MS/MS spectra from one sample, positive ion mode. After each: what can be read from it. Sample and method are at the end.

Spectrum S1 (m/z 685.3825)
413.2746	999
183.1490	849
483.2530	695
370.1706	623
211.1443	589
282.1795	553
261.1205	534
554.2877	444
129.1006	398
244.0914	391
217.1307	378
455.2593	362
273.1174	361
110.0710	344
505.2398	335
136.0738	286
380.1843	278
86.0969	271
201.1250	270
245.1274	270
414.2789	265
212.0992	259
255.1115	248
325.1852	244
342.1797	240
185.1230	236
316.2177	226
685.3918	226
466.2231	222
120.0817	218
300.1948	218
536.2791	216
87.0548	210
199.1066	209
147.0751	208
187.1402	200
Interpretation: Fragments with one fitting formula: 147.0751 C5H11N2O3+, 120.0817 C8H10N+, 87.0548 C3H7N2O+, 86.0969 C5H12N+. Commonly read as 120.0817 (phenylalanine immonium), 86.0969 (leucine or isoleucine immonium), though other structures fit. No confident formula. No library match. Eluted at 224 s.

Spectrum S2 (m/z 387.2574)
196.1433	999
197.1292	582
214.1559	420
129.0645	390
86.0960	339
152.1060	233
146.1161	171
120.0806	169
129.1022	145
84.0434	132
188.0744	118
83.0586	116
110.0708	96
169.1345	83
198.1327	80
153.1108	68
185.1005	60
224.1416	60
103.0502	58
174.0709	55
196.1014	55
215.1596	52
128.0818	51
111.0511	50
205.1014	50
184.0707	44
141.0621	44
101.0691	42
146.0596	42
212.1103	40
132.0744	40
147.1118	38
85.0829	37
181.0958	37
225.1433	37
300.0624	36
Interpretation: Tentative composition C18H35N4O5+. The call may need more than this one scan. Eluted at 224 s.
Assigned peaks: m/z 84.0434 C4H6NO+ | m/z 86.0960 C5H12N+ | m/z 103.0502 C3H7N2O2+ | m/z 110.0708 C5H8N3+ | m/z 120.0806 C8H10N+ | m/z 128.0818 C5H10N3O+ | m/z 129.0645 C5H9N2O2+ | m/z 129.1022 C6H13N2O+ | m/z 146.0596 C9H8NO+ | m/z 152.1060 C9H14NO+ | m/z 184.0707 C7H10N3O3+ | m/z 196.1433 C10H18N3O+ | m/z 197.1292 C10H17N2O2+ | m/z 205.1014 C16H13+ | m/z 224.1416 C16H18N+

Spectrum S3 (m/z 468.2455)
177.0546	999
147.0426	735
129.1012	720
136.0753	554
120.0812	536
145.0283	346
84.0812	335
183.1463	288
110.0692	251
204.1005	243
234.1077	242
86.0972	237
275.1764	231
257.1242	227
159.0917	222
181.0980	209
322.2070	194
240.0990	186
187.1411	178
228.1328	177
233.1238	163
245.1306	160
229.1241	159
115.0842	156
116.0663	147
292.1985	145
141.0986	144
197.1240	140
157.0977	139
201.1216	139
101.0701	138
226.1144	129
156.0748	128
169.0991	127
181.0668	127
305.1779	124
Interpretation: Tentative composition C26H34N3O5+. This scan alone may not settle the call. Eluted at 224 s.
Assigned peaks: m/z 84.0812 C5H10N+ | m/z 86.0972 C5H12N+ | m/z 101.0701 C4H9N2O+ | m/z 120.0812 C8H10N+ | m/z 129.1012 C6H13N2O+ | m/z 136.0753 C8H10NO+ | m/z 145.0283 C9H5O2+ | m/z 157.0977 C7H13N2O2+ | m/z 159.0917 C10H11N2+ | m/z 177.0546 C10H9O3+ | m/z 181.0980 C9H13N2O2+ | m/z 201.1216 C9H17N2O3+ | m/z 204.1005 C12H14NO2+ | m/z 228.1328 C10H18N3O3+ | m/z 234.1077 C8H16N3O5+ | m/z 245.1306 C19H17+ | m/z 257.1242 C12H19NO5+• | m/z 275.1764 C16H23N2O2+ | m/z 305.1779 C21H23NO+•
Structure candidates for C26H33N3O5 [M+H]+, most likely first: 6% COc1cc(C=CC(=O)NCCCNCCCCNC(=O)C=Cc2ccc(O)cc2)ccc1O | 6% COc1cc(C=CC(=O)NCCCCNCCCNC(=O)C=Cc2ccc(O)cc2)ccc1O | 3% COc1cc(C=CC(=O)N(CCCN)CCCCNC(=O)C=Cc2ccc(O)cc2)ccc1O | 85% not listed

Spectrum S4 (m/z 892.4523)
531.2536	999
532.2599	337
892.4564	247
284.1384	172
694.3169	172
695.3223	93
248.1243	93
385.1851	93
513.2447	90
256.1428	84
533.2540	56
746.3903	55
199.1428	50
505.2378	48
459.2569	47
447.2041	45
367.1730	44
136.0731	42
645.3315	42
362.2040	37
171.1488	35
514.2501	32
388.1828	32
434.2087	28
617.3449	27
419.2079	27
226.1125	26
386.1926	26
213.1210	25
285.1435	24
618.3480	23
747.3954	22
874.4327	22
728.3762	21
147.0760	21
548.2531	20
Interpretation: Likely CC(C)C(N)C(=O)NC(C(=O)NC(Cc1ccc(O)cc1)C(=O)N1CCCC1C(=O)NC(Cc1c[nH]c2ccccc12)C(=O)NC(C(=O)NC(CCC(N)=O)C(=O)O)C(C)O)C(C)C or a close isomer (C44H61N9O11, [M+H]+). Likely class: Polypeptides. Eluted at 230 s.
Assigned peaks: m/z 199.1428 C10H19N2O2+ | m/z 256.1428 C15H18N3O+ | m/z 284.1384 C16H18N3O2+ | m/z 892.4564 C44H62N9O11+ precursor
Structure candidates for C44H61N9O11 [M+H]+, most likely first: 76% CC(C)C(N)C(=O)NC(C(=O)NC(Cc1ccc(O)cc1)C(=O)N1CCCC1C(=O)NC(Cc1c[nH]c2ccccc12)C(=O)NC(C(=O)NC(CCC(N)=O)C(=O)O)C(C)O)C(C)C | 24% not listed

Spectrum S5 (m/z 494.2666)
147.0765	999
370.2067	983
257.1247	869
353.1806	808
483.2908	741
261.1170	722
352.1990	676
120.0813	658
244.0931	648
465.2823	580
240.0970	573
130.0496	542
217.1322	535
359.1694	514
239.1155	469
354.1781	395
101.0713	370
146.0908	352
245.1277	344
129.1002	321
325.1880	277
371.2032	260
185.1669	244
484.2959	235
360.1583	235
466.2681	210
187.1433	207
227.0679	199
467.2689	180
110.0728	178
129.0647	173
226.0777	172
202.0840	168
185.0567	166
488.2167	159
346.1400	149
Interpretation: Fragments with one fitting formula: 146.0908 C5H12N3O2+, 130.0496 C5H8NO3+, 120.0813 C8H10N+, 101.0713 C4H9N2O+. Commonly read as 120.0813 (phenylalanine immonium), though other structures fit. No confident formula. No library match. Eluted at 232 s.

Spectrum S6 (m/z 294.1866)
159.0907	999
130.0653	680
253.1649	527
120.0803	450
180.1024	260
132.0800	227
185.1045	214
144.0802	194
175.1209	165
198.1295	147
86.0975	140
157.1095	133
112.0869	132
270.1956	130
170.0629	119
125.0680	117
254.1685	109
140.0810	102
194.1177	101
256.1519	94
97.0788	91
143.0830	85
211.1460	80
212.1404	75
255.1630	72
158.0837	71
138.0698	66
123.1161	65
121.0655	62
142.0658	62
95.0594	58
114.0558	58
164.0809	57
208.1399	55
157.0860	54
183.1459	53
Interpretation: Fragments with one fitting formula: 144.0802 C10H10N+, 142.0658 C10H8N+, 132.0800 C9H10N+, 130.0653 C9H8N+, 123.1161 C9H15+, 121.0655 C8H9O+, 120.0803 C8H10N+. Commonly read as 130.0653 (indole methylene), 120.0803 (phenylalanine immonium), though other structures fit. No confident formula. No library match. Eluted at 232 s.

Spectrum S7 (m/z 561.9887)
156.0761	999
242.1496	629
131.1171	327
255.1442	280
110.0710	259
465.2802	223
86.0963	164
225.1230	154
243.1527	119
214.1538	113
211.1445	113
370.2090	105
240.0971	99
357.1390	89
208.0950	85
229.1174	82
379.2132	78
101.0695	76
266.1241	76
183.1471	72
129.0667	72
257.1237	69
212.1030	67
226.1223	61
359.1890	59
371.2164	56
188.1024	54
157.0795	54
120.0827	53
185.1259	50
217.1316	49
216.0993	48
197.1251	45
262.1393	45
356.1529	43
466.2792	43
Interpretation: Fragments with one fitting formula: 101.0695 C4H9N2O+, 86.0963 C5H12N+. Commonly read as 86.0963 (leucine or isoleucine immonium), though other structures fit. No confident formula. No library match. Eluted at 233 s.

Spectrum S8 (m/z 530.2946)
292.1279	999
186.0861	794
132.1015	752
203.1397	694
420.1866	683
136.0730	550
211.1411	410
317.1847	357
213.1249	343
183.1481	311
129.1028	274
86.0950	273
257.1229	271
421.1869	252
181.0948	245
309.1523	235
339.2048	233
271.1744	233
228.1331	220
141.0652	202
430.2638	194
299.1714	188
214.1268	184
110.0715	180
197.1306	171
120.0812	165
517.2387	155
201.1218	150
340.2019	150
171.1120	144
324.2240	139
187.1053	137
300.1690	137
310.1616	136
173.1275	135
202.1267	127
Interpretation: Fragments with one fitting formula: 141.0652 C6H9N2O2+, 129.1028 C6H13N2O+, 120.0812 C8H10N+. Commonly read as 120.0812 (phenylalanine immonium), though other structures fit. No confident formula. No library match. Eluted at 233 s.

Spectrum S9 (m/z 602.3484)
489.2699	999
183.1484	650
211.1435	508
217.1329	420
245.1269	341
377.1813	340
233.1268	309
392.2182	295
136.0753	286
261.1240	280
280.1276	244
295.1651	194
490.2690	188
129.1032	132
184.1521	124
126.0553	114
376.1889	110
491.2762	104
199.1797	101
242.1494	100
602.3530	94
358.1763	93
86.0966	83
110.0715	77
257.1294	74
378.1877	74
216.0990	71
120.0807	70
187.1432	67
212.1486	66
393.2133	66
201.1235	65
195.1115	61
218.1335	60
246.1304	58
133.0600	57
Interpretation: Tentative composition C31H48N5O7+. Eluted at 233 s.
Assigned peaks: m/z 86.0966 C5H12N+ | m/z 110.0715 C5H8N3+ | m/z 120.0807 C8H10N+ | m/z 126.0553 C6H8NO2+ | m/z 133.0600 C4H9N2O3+ | m/z 136.0753 C8H10NO+ | m/z 183.1484 C10H19N2O+ | m/z 187.1432 C9H19N2O2+ | m/z 195.1115 C10H15N2O2+ | m/z 199.1797 C11H23N2O+ | m/z 201.1235 C9H17N2O3+ | m/z 211.1435 C11H19N2O2+ | m/z 217.1329 C13H17N2O+ | m/z 242.1494 C11H20N3O3+ | m/z 245.1269 C14H17N2O2+ | m/z 257.1294 C15H17N2O2+ | m/z 261.1240 C14H17N2O3+ | m/z 280.1276 C13H18N3O4+ | m/z 295.1651 C15H23N2O4+ | m/z 358.1763 C19H24N3O4+ | m/z 376.1889 C21H28O6+• | m/z 377.1813 C18H25N4O5+ | m/z 378.1877 C20H28NO6+ | m/z 490.2690 C29H36N3O4+ | m/z 602.3530 C31H48N5O7+ precursor

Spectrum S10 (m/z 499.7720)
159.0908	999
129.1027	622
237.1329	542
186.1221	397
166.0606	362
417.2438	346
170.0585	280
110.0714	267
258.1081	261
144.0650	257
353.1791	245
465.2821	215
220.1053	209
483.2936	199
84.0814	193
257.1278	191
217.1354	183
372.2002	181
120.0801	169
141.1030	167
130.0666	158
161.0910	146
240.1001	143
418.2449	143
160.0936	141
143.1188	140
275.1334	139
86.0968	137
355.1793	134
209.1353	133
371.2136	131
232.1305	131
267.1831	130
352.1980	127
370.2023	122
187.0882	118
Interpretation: Fragments with one fitting formula: 161.0910 C6H13N2O3+, 159.0908 C10H11N2+, 144.0650 C6H10NO3+, 143.1188 C7H15N2O+, 141.1030 C7H13N2O+, 129.1027 C6H13N2O+, 120.0801 C8H10N+, 86.0968 C5H12N+, 84.0814 C5H10N+. Commonly read as 159.0908 (tryptophan immonium), 120.0801 (phenylalanine immonium), 84.0814 (lysine or pipecolate immonium), though other structures fit. No confident formula. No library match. Eluted at 238 s.

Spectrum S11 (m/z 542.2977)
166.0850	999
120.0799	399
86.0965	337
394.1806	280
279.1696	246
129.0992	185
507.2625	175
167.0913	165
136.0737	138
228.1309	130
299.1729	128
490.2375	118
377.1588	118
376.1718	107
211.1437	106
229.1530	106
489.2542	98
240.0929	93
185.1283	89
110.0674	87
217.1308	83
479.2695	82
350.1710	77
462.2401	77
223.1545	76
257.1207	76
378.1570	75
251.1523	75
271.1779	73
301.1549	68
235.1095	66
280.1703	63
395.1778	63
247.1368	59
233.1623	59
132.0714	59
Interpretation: Precursor loses H2O + NH3 to 507.2625. Fragments with one fitting formula: 86.0965 C5H12N+. Commonly read as 86.0965 (leucine or isoleucine immonium), though other structures fit. No confident formula. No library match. Eluted at 239 s.

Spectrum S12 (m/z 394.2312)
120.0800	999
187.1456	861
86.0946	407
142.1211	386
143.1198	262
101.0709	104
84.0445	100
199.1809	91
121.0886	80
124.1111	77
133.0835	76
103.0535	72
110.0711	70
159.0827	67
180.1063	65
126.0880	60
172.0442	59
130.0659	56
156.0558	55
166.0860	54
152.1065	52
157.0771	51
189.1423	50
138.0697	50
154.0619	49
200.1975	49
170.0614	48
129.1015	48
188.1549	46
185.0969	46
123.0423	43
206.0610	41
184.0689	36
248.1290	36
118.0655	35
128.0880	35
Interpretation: Fragments with one fitting formula: 130.0659 C9H8N+, 101.0709 C4H9N2O+, 84.0445 C4H6NO+. No confident formula. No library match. Eluted at 239 s.

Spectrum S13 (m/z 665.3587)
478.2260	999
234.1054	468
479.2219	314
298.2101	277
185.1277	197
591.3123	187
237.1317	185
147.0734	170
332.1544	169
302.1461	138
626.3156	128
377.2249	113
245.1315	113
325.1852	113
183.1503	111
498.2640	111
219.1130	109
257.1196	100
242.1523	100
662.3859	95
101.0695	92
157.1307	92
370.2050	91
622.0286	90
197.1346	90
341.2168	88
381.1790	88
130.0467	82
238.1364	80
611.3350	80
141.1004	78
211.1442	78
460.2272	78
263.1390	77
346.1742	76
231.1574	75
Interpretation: Fragments with one fitting formula: 101.0695 C4H9N2O+. No confident formula. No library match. Eluted at 239 s.

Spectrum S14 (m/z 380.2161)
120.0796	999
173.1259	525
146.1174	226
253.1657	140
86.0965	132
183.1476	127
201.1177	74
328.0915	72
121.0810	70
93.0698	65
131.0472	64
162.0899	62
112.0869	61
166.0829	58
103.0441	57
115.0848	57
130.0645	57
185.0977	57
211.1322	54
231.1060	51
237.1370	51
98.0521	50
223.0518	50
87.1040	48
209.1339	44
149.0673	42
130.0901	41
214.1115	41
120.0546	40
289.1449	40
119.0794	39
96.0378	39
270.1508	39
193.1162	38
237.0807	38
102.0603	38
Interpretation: Tentative composition C19H30N3O5+. This scan alone may not settle the call. Eluted at 243 s.
Assigned peaks: m/z 86.0965 C5H12N+ | m/z 93.0698 C7H9+ | m/z 112.0869 C5H10N3+ | m/z 120.0546 C6H6N3+ | m/z 120.0796 C8H10N+ | m/z 130.0645 C9H8N+ | m/z 146.1174 C7H16NO2+ | m/z 162.0899 C10H12NO+ | m/z 183.1476 C10H19N2O+ | m/z 211.1322 C12H19O3+ | m/z 237.1370 C16H17N2+ | m/z 253.1657 C14H23NO3+• | m/z 289.1449 C17H21O4+ (C2H9N3O lost)

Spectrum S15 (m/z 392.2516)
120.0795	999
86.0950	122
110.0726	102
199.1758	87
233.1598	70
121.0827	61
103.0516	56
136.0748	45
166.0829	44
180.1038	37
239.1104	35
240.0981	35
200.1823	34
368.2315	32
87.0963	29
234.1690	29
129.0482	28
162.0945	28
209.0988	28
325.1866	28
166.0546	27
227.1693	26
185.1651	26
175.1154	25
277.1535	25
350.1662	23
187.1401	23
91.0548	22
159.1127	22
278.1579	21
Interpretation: Tentatively Phe-Leu-Ile, CCC(C)C(NC(=O)C(CC(C)C)NC(=O)C(N)Cc1ccccc1)C(=O)O or a related isomer (C21H33N3O4, [M+H]+). Likely class: Polypeptides. This scan alone may not settle the call. Eluted at 244 s.
Assigned peaks: m/z 86.0950 C5H12N+ | m/z 120.0795 C8H10N+ | m/z 136.0748 C8H10NO+ | m/z 166.0829 C4H12N3O4+

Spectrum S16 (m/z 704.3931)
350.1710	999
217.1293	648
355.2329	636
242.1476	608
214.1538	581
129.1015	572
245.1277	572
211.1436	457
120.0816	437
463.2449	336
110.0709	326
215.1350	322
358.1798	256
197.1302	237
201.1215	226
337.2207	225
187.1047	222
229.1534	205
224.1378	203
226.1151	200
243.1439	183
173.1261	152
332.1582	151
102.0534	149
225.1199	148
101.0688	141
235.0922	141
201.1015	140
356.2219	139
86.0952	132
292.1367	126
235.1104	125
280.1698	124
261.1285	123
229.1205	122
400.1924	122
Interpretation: Fragments with one fitting formula: 120.0816 C8H10N+, 86.0952 C5H12N+. Commonly read as 120.0816 (phenylalanine immonium), though other structures fit. No confident formula. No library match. Eluted at 245 s.

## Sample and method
Organism: Mus musculus
Mass spectrometer: maXis
Sample metadata: material: stomach; treatment: vehicle gavage; extract: methanol-water (7:3); health: healthy; method: C18 reverse phase, ESI positive, maXis Impact HD; background: antibiotic treated (ampicillin, vancomycin, neomycin, metronidazole)
Study: Antibiotic Mice All Tissue
